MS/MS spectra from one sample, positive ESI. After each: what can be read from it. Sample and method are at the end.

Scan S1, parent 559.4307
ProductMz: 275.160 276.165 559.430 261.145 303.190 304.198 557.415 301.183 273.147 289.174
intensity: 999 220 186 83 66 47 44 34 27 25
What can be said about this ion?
Tentative composition C33H60NaO5+. Estimated probability 0.77. RT 10.9 min.
Assigned peaks: 559.430 C33H60NaO5+ (precursor); 275.160 C15H24NaO3+; 261.145 C14H22NaO3+

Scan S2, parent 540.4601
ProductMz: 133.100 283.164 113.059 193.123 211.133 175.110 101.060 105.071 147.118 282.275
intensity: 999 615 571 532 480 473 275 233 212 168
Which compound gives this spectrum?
Fragments with one fitting formula: 133.100 C10H13+, 101.060 C5H9O2+. RT 11.0 min.

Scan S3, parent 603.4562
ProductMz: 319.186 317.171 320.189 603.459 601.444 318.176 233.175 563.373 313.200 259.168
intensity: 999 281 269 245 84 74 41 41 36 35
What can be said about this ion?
Tentative composition C35H64NaO6+. Estimated probability 0.60. RT 11.0 min.
Assigned peaks: 603.459 C35H64NaO6+ (precursor); 319.186 C17H28NaO4+; 317.171 C17H26NaO4+; 233.175 C12H25O4+
Candidates for C35H64O6 [M+Na]+, with the chance of each: Giganin, CCCCCCCCCCCCCCC(O)C(O)CCC=CCCC(O)CCCCCC(O)CC1=CC(C)OC1=O: 10%; Murisolin, CCCCCCCCCCCCC(O)C1CCC(C(O)CCCCCCCCCCC(O)CC2=CC(C)OC2=O)O1: 5%; CCCCCCCCCCCCCCC(O)C1CC(O)C(CCCCCCCCCC(O)CC2=CC(C)OC2=O)O1: 4%; Corossoline, CCCCCCCCCCCCC(O)C1CCC(C(O)CCCCC(O)CCCCCCCC2=CC(C)OC2=O)O1: 4%; Longifolicin, CCCCCCCCCCCCCCC(O)C1CCC(C(O)CCC(O)CCCCCCCC2=CC(C)OC2=O)O1: 3%; something else: 74%

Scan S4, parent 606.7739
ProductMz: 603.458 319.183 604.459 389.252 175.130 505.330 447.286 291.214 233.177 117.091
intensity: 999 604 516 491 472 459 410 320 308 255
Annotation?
Fragments with one fitting formula: 117.091 C6H13O2+. RT 10.9 min.

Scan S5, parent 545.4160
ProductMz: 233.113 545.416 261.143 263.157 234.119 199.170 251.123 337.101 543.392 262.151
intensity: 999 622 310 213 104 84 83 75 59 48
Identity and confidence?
Tentative composition C32H58NaO5+. A better scan would help confirm this. RT 11.0 min.

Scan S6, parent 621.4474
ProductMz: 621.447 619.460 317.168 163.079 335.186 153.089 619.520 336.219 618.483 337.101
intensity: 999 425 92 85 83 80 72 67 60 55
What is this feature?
Tentative composition C38H62NaO5+. Another ion of the same compound would help confirm this. RT 10.9 min.

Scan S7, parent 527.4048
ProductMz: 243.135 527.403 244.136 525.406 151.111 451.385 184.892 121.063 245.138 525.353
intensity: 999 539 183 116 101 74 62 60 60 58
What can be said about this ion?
Tentative composition C32H56NaO4+. Estimated probability 0.54. RT 10.8 min.
Assigned peaks: 527.403 C32H56NaO4+ (precursor); 243.135 C14H20NaO2+; 151.111 C10H15O+; 121.063 C6H10NaO+

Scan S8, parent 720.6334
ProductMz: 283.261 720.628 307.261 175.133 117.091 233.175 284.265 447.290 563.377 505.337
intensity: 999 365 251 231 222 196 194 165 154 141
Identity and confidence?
[M+NH4]+ of C41H82O8; a weak lead is CCCCCCCCCCCCCCCC(=O)OCCOCCOCCOCCOCCOCCOCCCCCCCCCCCCC or something close to it. A better scan would help confirm this. Estimated probability 0.59. RT 11.0 min.
Assigned peaks: 720.628 C41H86NO8+ (precursor); 307.261 C20H35O2+; 283.261 C18H35O2+; 233.175 C12H25O4+; 175.133 C9H19O3+; 117.091 C6H13O2+
Candidates for C41H82O8 [M+NH4]+, with the chance of each: CCCCCCCCCCCCCCCC(=O)OCCOCCOCCOCCOCCOCCOCCCCCCCCCCCCC: 59%; something else: 41%

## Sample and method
Species: Homo sapiens
MS platform: maXis
Study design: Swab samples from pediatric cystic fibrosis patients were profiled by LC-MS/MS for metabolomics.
Method: maXis LC-MS/MS
Clinical group: pediatric cystic fibrosis
Data set: Pediatric CF samples
